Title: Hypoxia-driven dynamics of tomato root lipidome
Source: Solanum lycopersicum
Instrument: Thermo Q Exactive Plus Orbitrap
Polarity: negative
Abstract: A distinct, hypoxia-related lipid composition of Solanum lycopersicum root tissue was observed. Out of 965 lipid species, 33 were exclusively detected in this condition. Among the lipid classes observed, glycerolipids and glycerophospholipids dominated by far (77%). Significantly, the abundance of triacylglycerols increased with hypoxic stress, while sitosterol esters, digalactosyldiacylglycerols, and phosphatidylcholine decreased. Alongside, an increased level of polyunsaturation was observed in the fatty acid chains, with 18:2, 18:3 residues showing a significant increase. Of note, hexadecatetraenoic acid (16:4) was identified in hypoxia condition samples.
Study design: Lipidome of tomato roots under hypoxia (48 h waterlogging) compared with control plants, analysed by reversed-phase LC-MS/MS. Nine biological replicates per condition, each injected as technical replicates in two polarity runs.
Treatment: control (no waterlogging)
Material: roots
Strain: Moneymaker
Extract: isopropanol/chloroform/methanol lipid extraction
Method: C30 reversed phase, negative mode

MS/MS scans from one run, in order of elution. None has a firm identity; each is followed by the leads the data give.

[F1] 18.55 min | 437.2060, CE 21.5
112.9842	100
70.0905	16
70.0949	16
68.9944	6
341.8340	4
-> Best ion formula, uncertain: C23H30N2NaO5-. Another ion of the same compound would help confirm this.

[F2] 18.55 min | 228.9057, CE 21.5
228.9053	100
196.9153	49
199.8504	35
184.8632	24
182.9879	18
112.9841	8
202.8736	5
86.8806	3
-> Likely inorganic or metal-containing ion. (p = 0.80) The spectrum may be mixed.

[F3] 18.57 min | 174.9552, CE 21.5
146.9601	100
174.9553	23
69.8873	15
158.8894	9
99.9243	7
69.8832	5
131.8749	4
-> Likely inorganic or metal-containing ion. This scan alone may not settle the call. (p = 0.78)

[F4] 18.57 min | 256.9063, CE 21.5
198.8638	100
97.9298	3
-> Likely inorganic or metal-containing ion. This scan alone may not settle the call. (p = 0.78)

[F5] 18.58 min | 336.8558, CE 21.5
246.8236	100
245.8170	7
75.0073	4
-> Likely inorganic or metal-containing ion. (p = 0.80)

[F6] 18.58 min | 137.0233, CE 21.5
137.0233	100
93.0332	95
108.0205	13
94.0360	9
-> Likely inorganic or metal-containing ion. This scan alone may not settle the call. (p = 0.78) The spectrum may be mixed.

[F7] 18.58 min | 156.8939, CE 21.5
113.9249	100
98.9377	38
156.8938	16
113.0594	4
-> Likely inorganic or metal-containing ion. (p = 0.80) The spectrum may be mixed.

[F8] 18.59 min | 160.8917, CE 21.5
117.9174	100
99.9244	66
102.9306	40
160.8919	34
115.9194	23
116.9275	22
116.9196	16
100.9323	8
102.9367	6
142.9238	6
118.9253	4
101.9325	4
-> Likely inorganic or metal-containing ion. (p = 0.80) The spectrum may be mixed.

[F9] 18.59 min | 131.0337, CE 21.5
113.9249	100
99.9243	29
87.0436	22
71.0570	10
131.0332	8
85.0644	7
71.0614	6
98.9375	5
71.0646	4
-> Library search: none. Formula: undetermined. The spectrum may be mixed.

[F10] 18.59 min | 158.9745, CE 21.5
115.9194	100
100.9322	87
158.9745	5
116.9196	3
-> Likely inorganic or metal-containing ion. (p = 0.80)

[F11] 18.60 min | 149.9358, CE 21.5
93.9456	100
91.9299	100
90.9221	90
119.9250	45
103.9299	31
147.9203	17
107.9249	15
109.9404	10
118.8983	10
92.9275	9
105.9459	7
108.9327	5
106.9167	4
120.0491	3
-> Likely inorganic or metal-containing ion. (p = 0.80)

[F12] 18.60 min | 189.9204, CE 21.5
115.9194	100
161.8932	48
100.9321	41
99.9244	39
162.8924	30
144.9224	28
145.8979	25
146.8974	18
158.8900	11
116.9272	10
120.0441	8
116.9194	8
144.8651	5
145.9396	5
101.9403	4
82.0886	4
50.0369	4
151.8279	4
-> Likely inorganic or metal-containing ion. (p = 0.80)

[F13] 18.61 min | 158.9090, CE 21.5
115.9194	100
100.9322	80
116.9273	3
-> Likely inorganic or metal-containing ion. (p = 0.80) The spectrum may be mixed.

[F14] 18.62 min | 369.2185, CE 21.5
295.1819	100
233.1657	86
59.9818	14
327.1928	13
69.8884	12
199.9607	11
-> Best ion formula, uncertain: C22H29N2O3-. (p = 0.55).
Peaks: 295.1819 C19H23N2O- loss of C3H6O2; 233.1657 C14H21N2O-

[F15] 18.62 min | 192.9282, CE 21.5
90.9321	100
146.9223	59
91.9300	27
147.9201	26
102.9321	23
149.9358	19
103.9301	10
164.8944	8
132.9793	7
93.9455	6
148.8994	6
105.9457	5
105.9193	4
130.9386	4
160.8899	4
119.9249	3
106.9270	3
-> Likely inorganic or metal-containing ion. (p = 0.80)

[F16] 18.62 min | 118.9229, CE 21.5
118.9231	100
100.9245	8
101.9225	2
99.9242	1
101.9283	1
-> Likely inorganic or metal-containing ion. (p = 0.80)

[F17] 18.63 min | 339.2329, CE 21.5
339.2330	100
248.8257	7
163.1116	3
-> Ion formula C23H31O2-; adduct and structure open.

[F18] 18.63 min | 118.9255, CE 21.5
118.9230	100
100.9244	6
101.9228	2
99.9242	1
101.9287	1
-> Likely inorganic or metal-containing ion. (p = 0.80)

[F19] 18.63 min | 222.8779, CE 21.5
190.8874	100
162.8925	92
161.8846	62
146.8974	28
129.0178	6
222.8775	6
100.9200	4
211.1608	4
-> Likely inorganic or metal-containing ion. (p = 0.80)
